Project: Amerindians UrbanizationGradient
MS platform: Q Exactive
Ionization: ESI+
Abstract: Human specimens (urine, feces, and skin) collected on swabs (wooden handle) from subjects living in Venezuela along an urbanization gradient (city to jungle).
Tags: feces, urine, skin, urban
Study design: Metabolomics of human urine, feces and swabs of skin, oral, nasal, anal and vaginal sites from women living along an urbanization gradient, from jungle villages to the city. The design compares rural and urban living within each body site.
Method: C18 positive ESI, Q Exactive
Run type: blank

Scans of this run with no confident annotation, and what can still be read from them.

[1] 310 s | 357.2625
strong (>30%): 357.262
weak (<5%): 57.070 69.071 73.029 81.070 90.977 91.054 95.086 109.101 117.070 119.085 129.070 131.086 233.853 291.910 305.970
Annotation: Ion formula probably C20H37O5+. A better scan would help confirm this. (p = 0.71).
Peak formulas, by exact mass: 57.070 C4H9+; 69.071 C5H9+; 73.029 C3H5O2+; 81.070 C6H9+; 91.054 C7H7+; 95.086 C7H11+; 109.101 C8H13+; 117.070 C9H9+; 129.070 C10H9+; 131.086 C10H11+; 357.262 C20H37O5+ (precursor)

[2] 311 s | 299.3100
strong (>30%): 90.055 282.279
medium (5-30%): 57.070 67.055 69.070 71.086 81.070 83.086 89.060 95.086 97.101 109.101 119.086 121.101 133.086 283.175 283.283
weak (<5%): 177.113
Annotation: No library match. Formula: undetermined. Low-mass fragments fit 97.101 C7H13+, 95.086 C7H11+, 90.055 C3H8NO2+, 89.060 C4H9O2+, 83.086 C6H11+, 81.070 C6H9+, 71.086 C5H11+, 69.070 C5H9+, 67.055 C5H7+, 57.070 C4H9+.

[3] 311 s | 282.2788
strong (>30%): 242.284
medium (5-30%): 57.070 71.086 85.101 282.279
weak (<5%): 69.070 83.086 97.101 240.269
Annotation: Ion formula probably C18H36NO+. (p = 0.61).
Possible structures for C18H37NO2 [M+H-H2O]+ (probability): N-[(2S,3R)-3-hydroxyhexadecan-2-yl]acetamide, CCCCCCCCCCCCCC(O)C(C)NC(C)=O, p=0.08; N-(16-hydroxyhexadecyl)acetamide, CC(=O)NCCCCCCCCCCCCCCCCO, p=0.05; N-(1-hydroxyhexadecan-2-yl)acetamide, CCCCCCCCCCCCCCC(CO)NC(C)=O, p=0.03; none of these, p=0.84
Peak formulas, by exact mass: 57.070 C4H9+; 71.086 C5H11+; 85.101 C6H13+ loss of C12H23NO; 282.279 C18H36NO+ (precursor)

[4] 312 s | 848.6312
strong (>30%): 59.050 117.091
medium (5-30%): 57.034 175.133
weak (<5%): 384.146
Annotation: Likely CC(O)COC(C)COC(C)COC(C)COC(C)COC(C)COC(C)COC(C)COC(C)COC(C)COC(C)COC(C)COC(C)COC(C)CO (C42H86O15, [M+NH4]+). Likely class: Organooxygen compounds. (p = 0.79).
Possible structures for C42H86O15 [M+NH4]+ (probability): CC(O)COC(C)COC(C)COC(C)COC(C)COC(C)COC(C)COC(C)COC(C)COC(C)COC(C)COC(C)COC(C)COC(C)CO, p=0.79; none of these, p=0.21
Peak formulas, by exact mass: 57.034 C3H5O+; 59.050 C3H7O+; 117.091 C6H13O2+; 175.133 C9H19O3+

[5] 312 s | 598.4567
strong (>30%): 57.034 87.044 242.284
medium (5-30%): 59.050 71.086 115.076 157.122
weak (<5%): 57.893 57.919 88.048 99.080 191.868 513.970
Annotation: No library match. Candidate ion formulas, none certain: C36H60N3O4+ (score 0.09, explains 80%). Low-mass fragments fit 115.076 C6H11O2+, 87.044 C4H7O2+, 71.086 C5H11+, 59.050 C3H7O+, 57.034 C3H5O+.

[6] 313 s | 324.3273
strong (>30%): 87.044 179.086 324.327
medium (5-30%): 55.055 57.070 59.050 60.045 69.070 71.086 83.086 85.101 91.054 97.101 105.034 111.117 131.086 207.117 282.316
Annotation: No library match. Formula: undetermined. Precursor loses C2H2O to 282.316. Low-mass fragments fit 111.117 C8H15+, 97.101 C7H13+, 91.054 C7H7+, 87.044 C4H7O2+, 85.101 C6H13+, 83.086 C6H11+, 71.086 C5H11+, 69.070 C5H9+, 60.045 C2H6NO+, 59.050 C3H7O+, 57.070 C4H9+, 55.055 C4H7+.

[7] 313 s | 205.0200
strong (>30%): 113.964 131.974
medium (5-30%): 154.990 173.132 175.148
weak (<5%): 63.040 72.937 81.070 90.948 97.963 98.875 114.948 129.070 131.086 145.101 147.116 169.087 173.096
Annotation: Likely iron adduct ion: FeC4H13N4S+. (p = 0.56)

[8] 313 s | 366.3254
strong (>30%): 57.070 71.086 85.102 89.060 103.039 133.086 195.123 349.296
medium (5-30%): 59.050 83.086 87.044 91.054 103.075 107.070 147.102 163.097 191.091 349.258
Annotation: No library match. Formula: undetermined. Low-mass fragments fit 147.102 C7H15O3+, 133.086 C6H13O3+, 107.070 C4H11O3+, 103.075 C5H11O2+, 103.039 C4H7O3+, 91.054 C7H7+, 89.060 C4H9O2+, 87.044 C4H7O2+, 85.102 C6H13+, 83.086 C6H11+, 71.086 C5H11+, 59.050 C3H7O+, 57.070 C4H9+.
